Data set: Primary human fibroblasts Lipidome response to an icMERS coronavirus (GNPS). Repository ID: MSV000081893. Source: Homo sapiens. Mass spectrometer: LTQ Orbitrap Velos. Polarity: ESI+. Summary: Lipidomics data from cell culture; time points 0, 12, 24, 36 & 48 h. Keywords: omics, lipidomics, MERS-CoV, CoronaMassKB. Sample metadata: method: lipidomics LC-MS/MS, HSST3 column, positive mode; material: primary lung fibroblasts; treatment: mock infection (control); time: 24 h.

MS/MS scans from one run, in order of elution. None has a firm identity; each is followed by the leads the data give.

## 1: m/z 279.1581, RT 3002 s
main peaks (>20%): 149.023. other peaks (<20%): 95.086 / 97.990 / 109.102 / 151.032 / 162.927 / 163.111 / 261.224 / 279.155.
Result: Tentatively Dibutyl phthalate, CCCCOC(=O)c1ccccc1C(=O)OCCCC or a related isomer (C16H22O4, [M+H]+). Class: Benzene and substituted derivatives.
Possible structures for C16H22O4 [M+H]+ (probability): Dibutyl phthalate, CCCCOC(=O)c1ccccc1C(=O)OCCCC: 0.52; Diisobutyl phthalate, CC(C)COC(=O)c1ccccc1C(=O)OCC(C)C: 0.07; MEHP, CCCCC(CC)COC(=O)c1ccccc1C(=O)O: 0.05; something else: 0.36
Peak assignments: m/z 149.023 C8H5O3+

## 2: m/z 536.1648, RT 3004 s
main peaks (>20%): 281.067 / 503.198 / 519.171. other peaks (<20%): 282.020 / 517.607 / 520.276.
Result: Reads as siloxane background ion. This scan alone may not settle the call.

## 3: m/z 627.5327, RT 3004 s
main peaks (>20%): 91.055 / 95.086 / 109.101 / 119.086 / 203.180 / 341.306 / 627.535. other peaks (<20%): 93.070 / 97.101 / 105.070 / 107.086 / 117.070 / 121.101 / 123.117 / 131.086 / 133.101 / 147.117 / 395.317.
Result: Tentative composition C41H71O4+.
Peak assignments: m/z 91.055 C7H7+; m/z 93.070 C7H9+; m/z 95.086 C7H11+; m/z 97.101 C7H13+; m/z 105.070 C8H9+; m/z 107.086 C8H11+; m/z 109.101 C8H13+; m/z 117.070 C9H9+; m/z 119.086 C9H11+; m/z 121.101 C9H13+; m/z 123.117 C9H15+; m/z 131.086 C10H11+; m/z 133.101 C10H13+; m/z 147.117 C11H15+; m/z 203.180 C15H23+; m/z 341.306 C21H41O3+; m/z 395.317 C24H43O4+; m/z 627.535 C41H71O4+ precursor

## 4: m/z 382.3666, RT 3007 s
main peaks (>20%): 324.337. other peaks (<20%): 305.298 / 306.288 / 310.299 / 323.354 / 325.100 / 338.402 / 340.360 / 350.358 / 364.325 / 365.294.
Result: Tentative composition C24H48NO2+.

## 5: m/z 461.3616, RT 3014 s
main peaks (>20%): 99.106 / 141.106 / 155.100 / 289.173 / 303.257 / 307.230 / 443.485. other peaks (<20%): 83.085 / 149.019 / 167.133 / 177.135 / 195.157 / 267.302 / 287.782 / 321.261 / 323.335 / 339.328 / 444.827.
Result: Tentative composition C29H49O4+. This scan alone may not settle the call. Much of the strong signal is not assigned to this ion.

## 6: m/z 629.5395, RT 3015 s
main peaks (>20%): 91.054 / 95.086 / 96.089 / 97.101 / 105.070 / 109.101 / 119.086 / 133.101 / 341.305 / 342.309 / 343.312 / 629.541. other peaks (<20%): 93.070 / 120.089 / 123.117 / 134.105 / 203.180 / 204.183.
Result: Low-mass fragments fit 133.101 C10H13+, 119.086 C9H11+, 109.101 C8H13+, 105.070 C8H9+, 97.101 C7H13+, 95.086 C7H11+, 93.070 C7H9+, 91.054 C7H7+.

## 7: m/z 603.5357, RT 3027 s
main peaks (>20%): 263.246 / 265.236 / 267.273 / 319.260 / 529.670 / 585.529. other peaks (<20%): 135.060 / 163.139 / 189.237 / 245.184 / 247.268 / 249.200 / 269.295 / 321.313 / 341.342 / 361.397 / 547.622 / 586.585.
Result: Tentative composition C39H71O4+.

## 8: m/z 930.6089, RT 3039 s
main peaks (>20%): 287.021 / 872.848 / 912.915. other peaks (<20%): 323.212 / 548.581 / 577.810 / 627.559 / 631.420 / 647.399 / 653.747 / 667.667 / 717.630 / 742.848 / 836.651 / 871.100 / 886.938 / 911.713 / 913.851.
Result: Tentative composition C49H89NO13P+.

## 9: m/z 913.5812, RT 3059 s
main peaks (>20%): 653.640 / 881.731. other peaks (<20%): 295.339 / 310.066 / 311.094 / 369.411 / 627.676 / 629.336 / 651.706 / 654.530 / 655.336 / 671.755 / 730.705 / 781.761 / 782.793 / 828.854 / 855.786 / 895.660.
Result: Composition C49H86O13P+; not identified further. This scan alone may not settle the call. Much of the strong signal is not assigned to this ion.

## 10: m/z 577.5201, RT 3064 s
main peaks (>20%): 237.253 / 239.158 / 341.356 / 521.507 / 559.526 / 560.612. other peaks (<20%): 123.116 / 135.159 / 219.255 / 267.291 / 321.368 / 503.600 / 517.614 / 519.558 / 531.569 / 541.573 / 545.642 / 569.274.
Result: Composition C37H69O4+; not identified further. This scan alone may not settle the call.

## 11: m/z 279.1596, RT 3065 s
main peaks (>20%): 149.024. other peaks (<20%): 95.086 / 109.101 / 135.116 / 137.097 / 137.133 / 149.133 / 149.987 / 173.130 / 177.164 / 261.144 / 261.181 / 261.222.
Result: Tentatively Dibutyl phthalate, CCCCOC(=O)c1ccccc1C(=O)OCCCC or a related isomer (C16H22O4, [M+H]+). Class: Benzene and substituted derivatives.
Possible structures for C16H22O4 [M+H]+ (probability): Dibutyl phthalate, CCCCOC(=O)c1ccccc1C(=O)OCCCC: 0.51; Diisobutyl phthalate, CC(C)COC(=O)c1ccccc1C(=O)OCC(C)C: 0.07; MEHP, CCCCC(CC)COC(=O)c1ccccc1C(=O)O: 0.05; something else: 0.37
Peak assignments: m/z 149.024 C8H5O3+

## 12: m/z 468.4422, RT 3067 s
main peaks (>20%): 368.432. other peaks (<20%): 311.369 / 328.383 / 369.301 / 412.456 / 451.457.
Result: Composition C29H58NO3+; not identified further. This scan alone may not settle the call. Much of the strong signal is not assigned to this ion.

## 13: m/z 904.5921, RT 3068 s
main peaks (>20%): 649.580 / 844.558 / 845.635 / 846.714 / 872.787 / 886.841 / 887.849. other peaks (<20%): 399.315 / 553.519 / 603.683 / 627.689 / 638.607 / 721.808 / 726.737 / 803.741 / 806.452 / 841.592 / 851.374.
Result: A weak lead: PI 38:4, C47H83O13P, [M+NH4]+. Much of the strong signal is not assigned to this ion.

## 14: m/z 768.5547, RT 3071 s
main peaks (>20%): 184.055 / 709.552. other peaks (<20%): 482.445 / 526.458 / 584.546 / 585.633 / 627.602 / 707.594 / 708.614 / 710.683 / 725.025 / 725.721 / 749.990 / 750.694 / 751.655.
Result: Tentative composition C43H79NO8P+. Much of the strong signal is not assigned to this ion.

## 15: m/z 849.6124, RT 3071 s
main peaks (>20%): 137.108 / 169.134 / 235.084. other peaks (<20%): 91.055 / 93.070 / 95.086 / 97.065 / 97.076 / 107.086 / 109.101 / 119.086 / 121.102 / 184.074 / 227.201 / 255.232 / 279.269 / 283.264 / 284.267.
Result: Low-mass fragments fit 137.108 C8H13N2+, 121.102 C9H13+, 119.086 C9H11+, 97.076 C5H9N2+, 95.086 C7H11+, 93.070 C7H9+.

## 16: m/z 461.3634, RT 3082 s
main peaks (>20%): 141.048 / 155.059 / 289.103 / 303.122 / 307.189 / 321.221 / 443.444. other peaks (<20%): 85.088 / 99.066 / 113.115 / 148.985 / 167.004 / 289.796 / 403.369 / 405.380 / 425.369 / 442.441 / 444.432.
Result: Tentative composition C29H49O4+. This scan alone may not settle the call. Much of the strong signal is not assigned to this ion.

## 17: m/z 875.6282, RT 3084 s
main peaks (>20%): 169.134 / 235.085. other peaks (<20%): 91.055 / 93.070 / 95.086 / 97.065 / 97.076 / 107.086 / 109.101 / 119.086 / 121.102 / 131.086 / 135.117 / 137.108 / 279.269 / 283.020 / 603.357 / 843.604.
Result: Low-mass fragments fit 137.108 C8H13N2+, 135.117 C10H15+, 121.102 C9H13+, 109.101 C8H13+, 107.086 C8H11+, 97.076 C5H9N2+, 95.086 C7H11+, 93.070 C7H9+.

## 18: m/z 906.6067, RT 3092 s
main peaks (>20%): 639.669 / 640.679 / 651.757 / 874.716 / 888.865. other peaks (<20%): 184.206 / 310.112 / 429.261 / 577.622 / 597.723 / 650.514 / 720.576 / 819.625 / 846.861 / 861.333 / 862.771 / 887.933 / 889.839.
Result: Tentative composition C47H89NO13P+. Another ion of the same compound would help confirm this.

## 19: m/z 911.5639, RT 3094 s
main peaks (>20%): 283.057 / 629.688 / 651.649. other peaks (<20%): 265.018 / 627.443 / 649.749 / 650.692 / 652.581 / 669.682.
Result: Likely formula C49H83O13P ([M+H]+, ion C49H84O13P+). Class: Glycerophospholipids. This scan alone may not settle the call.
Peak assignments: m/z 283.057 C9H16O8P+

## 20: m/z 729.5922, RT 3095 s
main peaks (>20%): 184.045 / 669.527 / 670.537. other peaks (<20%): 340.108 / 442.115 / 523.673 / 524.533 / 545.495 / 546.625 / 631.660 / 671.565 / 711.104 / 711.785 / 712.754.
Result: Formula candidates: C41H82N2O6P+, score 0.12.

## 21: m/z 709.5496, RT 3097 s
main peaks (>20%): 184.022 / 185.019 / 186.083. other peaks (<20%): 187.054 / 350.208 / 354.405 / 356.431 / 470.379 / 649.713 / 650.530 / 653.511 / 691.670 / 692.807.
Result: Tentative composition C37H78N2O8P+.

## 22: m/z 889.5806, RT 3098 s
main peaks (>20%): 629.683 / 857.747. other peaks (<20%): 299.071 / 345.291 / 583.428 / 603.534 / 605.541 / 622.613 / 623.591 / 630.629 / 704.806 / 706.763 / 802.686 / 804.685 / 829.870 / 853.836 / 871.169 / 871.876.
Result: Tentative composition C47H86O13P+. This scan alone may not settle the call. Much of the strong signal is not assigned to this ion.

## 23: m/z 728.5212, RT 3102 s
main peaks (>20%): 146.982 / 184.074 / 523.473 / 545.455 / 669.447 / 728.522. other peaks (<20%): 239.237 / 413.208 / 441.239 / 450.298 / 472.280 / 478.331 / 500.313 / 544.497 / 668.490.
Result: Likely formula C38H76NO8P ([M+Na]+, ion C38H76NNaO8P+). Class: Glycerophospholipids.
Peak assignments: m/z 146.982 C2H5NaO4P+; m/z 669.447 C35H67NaO8P+ (loss of C3H9N); m/z 728.522 C38H76NNaO8P+ precursor

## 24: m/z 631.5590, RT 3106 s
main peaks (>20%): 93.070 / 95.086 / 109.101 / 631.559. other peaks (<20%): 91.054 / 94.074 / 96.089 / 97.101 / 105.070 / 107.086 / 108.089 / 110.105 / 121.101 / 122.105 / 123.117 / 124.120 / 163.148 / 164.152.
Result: Low-mass fragments fit 163.148 C12H19+, 123.117 C9H15+, 121.101 C9H13+, 109.101 C8H13+, 107.086 C8H11+, 105.070 C8H9+, 97.101 C7H13+, 95.086 C7H11+, 93.070 C7H9+, 91.054 C7H7+.

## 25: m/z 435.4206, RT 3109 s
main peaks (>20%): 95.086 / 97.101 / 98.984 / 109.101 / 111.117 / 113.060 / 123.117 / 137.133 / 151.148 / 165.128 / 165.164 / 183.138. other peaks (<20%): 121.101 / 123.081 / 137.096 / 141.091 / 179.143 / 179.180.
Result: Likely formula C29H54O2 ([M+H]+, ion C29H55O2+).
Peak assignments: m/z 95.086 C7H11+; m/z 97.101 C7H13+; m/z 109.101 C8H13+; m/z 111.117 C8H15+; m/z 113.060 C6H9O2+; m/z 121.101 C9H13+; m/z 123.081 C8H11O+; m/z 123.117 C9H15+; m/z 137.096 C9H13O+; m/z 137.133 C10H17+; m/z 141.091 C8H13O2+; m/z 151.148 C11H19+; m/z 165.128 C11H17O+; m/z 165.164 C12H21+; m/z 179.143 C12H19O+; m/z 179.180 C13H23+; m/z 183.138 C11H19O2+
